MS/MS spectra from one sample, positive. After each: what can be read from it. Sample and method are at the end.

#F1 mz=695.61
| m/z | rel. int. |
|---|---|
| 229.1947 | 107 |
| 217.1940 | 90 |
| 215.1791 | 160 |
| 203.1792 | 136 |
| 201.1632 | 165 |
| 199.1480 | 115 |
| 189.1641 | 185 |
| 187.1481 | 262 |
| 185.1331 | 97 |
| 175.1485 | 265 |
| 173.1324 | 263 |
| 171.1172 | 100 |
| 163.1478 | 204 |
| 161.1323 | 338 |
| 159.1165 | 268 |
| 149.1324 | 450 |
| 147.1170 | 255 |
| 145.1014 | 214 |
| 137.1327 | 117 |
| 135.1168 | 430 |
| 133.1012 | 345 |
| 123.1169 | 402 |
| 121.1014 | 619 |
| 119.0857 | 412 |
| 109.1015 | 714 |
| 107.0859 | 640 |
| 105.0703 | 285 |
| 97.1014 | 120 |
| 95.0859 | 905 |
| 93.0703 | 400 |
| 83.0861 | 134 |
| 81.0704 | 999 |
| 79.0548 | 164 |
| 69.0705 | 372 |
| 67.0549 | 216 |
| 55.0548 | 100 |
Low-mass fragments fit 173.1324 C13H17+, 171.1172 C13H15+, 163.1478 C12H19+, 161.1323 C12H17+, 159.1165 C12H15+, 149.1324 C11H17+, 147.1170 C11H15+, 145.1014 C11H13+, 137.1327 C10H17+, 133.1012 C10H13+, 123.1169 C9H15+, 119.0857 C9H11+, 109.1015 C8H13+, 107.0859 C8H11+, 105.0703 C8H9+, 97.1014 C7H13+, 95.0859 C7H11+, 93.0703 C7H9+, 83.0861 C6H11+, 81.0704 C6H9+. It comes off at 650 s.

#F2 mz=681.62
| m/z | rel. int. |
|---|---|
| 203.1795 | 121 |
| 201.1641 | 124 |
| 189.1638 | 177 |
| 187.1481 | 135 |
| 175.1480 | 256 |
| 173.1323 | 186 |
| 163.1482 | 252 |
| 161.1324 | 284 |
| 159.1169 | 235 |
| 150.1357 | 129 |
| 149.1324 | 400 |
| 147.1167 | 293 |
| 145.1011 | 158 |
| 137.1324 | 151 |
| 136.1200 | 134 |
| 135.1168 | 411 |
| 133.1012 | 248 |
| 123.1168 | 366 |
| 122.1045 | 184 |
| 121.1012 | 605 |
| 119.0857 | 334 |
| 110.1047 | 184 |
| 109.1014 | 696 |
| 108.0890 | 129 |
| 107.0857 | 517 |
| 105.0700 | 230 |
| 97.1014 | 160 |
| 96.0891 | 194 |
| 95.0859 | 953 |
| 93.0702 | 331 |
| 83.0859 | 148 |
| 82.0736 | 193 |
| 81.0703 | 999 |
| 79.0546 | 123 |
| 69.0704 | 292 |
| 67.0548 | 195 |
Low-mass fragments fit 173.1323 C13H17+, 163.1482 C12H19+, 161.1324 C12H17+, 159.1169 C12H15+, 149.1324 C11H17+, 147.1167 C11H15+, 145.1011 C11H13+, 137.1324 C10H17+, 133.1012 C10H13+, 123.1168 C9H15+, 119.0857 C9H11+, 109.1014 C8H13+, 107.0857 C8H11+, 105.0700 C8H9+, 97.1014 C7H13+, 95.0859 C7H11+, 93.0702 C7H9+, 83.0859 C6H11+, 81.0703 C6H9+, 79.0546 C6H7+. It comes off at 651 s.

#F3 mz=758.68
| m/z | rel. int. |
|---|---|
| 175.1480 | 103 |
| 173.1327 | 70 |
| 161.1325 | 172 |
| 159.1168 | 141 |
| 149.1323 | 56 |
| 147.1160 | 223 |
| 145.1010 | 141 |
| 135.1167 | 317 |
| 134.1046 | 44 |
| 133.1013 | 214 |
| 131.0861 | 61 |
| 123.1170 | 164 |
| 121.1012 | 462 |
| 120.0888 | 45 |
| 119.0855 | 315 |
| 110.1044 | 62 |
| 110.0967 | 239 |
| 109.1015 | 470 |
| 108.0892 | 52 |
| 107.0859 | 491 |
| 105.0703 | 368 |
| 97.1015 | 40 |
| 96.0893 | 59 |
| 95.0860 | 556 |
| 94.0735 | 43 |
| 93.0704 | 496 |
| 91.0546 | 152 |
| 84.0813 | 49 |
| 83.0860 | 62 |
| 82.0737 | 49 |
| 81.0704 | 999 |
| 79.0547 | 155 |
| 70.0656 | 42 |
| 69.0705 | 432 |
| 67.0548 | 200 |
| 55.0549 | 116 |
Low-mass fragments fit 173.1327 C13H17+, 161.1325 C12H17+, 159.1168 C12H15+, 149.1323 C11H17+, 145.1010 C11H13+, 133.1013 C10H13+, 131.0861 C10H11+, 123.1170 C9H15+, 119.0855 C9H11+, 110.0967 C7H12N+, 109.1015 C8H13+, 107.0859 C8H11+, 105.0703 C8H9+, 95.0860 C7H11+, 93.0704 C7H9+, 91.0546 C7H7+, 83.0860 C6H11+, 81.0704 C6H9+, 79.0547 C6H7+. Commonly read as 91.0546 (benzyl or tropylium), though other structures fit. It comes off at 653 s.

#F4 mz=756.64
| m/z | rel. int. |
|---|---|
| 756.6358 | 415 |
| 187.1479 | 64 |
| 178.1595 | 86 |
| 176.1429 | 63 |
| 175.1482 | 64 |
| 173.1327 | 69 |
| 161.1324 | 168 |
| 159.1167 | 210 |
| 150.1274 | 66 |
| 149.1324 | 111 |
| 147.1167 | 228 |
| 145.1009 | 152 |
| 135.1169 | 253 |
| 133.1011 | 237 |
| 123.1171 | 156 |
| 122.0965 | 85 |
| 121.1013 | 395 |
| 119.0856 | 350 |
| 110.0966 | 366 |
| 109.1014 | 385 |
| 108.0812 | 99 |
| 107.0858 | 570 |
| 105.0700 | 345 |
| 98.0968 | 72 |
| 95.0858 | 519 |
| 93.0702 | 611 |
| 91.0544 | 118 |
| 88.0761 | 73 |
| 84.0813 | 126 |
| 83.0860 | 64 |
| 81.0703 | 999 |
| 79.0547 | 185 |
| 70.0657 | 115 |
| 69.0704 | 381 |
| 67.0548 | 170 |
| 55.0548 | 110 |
Low-mass fragments fit 173.1327 C13H17+, 161.1324 C12H17+, 159.1167 C12H15+, 149.1324 C11H17+, 147.1167 C11H15+, 145.1009 C11H13+, 133.1011 C10H13+, 123.1171 C9H15+, 122.0965 C8H12N+, 119.0856 C9H11+, 110.0966 C7H12N+, 109.1014 C8H13+, 108.0812 C7H10N+, 107.0858 C8H11+, 105.0700 C8H9+, 98.0968 C6H12N+, 95.0858 C7H11+, 93.0702 C7H9+, 91.0544 C7H7+, 88.0761 C4H10NO+, 84.0813 C5H10N+, 83.0860 C6H11+, 81.0703 C6H9+, 79.0547 C6H7+, 69.0704 C5H9+. It comes off at 653 s.

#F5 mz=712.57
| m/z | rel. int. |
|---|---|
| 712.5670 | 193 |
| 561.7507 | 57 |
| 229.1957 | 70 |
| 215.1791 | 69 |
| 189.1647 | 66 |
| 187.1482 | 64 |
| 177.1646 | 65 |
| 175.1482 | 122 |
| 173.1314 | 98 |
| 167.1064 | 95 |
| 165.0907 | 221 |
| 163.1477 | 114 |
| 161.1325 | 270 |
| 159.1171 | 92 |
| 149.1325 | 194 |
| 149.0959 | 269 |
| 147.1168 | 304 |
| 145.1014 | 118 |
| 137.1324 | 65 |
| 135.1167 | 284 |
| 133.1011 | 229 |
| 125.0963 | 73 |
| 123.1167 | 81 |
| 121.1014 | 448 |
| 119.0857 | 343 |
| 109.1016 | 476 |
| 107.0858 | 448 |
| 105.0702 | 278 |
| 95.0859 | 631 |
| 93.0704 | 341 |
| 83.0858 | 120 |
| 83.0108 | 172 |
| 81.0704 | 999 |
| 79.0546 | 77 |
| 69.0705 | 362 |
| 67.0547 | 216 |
Low-mass fragments fit 161.1325 C12H17+, 159.1171 C12H15+, 149.1325 C11H17+, 149.0959 C10H13O+, 147.1168 C11H15+, 145.1014 C11H13+, 137.1324 C10H17+, 133.1011 C10H13+, 125.0963 C8H13O+, 123.1167 C9H15+, 119.0857 C9H11+, 109.1016 C8H13+, 107.0858 C8H11+, 105.0702 C8H9+, 95.0859 C7H11+, 93.0704 C7H9+, 83.0858 C6H11+, 79.0546 C6H7+, 67.0547 C5H7+. It comes off at 656 s.

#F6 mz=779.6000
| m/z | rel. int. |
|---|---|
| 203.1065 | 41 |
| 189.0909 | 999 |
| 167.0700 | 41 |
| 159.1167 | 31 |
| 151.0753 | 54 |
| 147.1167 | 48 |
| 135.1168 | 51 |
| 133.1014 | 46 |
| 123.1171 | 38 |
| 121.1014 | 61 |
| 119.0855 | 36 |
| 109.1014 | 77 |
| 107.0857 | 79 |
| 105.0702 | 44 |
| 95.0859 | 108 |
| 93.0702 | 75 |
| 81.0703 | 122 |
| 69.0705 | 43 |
Low-mass fragments fit 109.1014 C8H13+, 107.0857 C8H11+, 95.0859 C7H11+, 93.0702 C7H9+, 81.0703 C6H9+. It comes off at 659 s.

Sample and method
Organism: Euphorbiaceae
MS platform: Q-Exactive Plus
Preparation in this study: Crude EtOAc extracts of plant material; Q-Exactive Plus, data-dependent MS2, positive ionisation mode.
Method: Q-Exactive Plus, ddMS2, positive mode
Extract: ethyl acetate
Material: plant crude extract
Setting: New Caledonia
Study: New Caledonian Euphorbiaceae part1
